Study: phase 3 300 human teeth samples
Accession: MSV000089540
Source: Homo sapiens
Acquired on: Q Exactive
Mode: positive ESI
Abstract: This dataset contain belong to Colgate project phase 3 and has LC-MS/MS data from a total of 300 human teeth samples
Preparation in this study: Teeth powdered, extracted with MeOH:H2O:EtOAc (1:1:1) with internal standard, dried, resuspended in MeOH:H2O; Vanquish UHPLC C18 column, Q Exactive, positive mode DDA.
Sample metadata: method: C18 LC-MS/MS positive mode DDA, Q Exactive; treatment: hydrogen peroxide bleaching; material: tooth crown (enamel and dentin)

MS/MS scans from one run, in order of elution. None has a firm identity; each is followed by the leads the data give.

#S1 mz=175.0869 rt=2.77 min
>50%: 149.1074 | 20-50%: 96.0445 [C5H6NO+], 110.0603 [C6H8NO+], 117.0702 [C9H9+], 132.0811 [C9H10N+], 134.0970, 135.0921, 136.0763 [C8H10NO+], 150.0916, 160.0757 | 5-20%: 68.0498 [C4H6N+], 82.0655 [C5H8N+], 91.0549 [C7H7+], 94.0654 [C6H8N+], 105.0334 [C7H5O+], 108.0811 [C7H10N+], 121.0763 [C7H9N2+], 122.0968, 131.0857, 148.1125, 149.0715 [C8H9N2O+], 160.1119
What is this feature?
Ion formula probably C10H11N2O+. Confidence 0.52.

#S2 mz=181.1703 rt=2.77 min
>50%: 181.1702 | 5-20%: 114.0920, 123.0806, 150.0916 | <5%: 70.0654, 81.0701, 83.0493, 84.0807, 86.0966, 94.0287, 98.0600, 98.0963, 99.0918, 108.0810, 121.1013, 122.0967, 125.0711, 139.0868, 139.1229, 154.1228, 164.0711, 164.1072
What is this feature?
Ion formula probably C11H21N2+. This spectrum alone may not be enough to confirm it.

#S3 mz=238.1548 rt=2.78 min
>50%: 139.0870 [C7H11N2O+], 238.1558 [precursor] | 20-50%: 221.1288 [C12H17N2O2+] | 5-20%: 59.0497 [C3H7O+], 70.0655 [C4H8N+], 105.0339 [C7H5O+], 149.0600 [C9H9O2+], 163.0754 [C10H11O2+], 163.1117 [C11H15O+], 193.1343 [C11H17N2O+], 219.1145 | <5%: 86.0964 [C5H12N+], 138.0920 [C8H12NO+], 178.0861 [C10H12NO2+], 179.1060, 179.1197, 221.1651
Which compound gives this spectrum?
Ion formula probably C12H20N3O2+. This scan alone may not settle the call. Confidence 0.75.
